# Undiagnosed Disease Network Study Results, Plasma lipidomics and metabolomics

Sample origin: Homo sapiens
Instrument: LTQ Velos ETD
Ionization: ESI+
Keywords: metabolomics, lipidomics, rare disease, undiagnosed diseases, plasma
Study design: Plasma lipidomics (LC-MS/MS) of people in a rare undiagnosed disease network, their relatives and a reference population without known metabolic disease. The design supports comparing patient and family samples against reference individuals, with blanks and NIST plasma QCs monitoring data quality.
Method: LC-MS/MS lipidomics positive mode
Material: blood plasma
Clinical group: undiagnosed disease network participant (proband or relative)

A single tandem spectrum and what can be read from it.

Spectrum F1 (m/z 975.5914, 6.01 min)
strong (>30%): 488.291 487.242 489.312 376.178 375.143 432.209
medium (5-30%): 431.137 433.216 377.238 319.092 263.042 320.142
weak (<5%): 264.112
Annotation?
Ion formula probably C58H87O8P2+. What was isolated is the M+2 isotope of that ion. (p = 0.61)
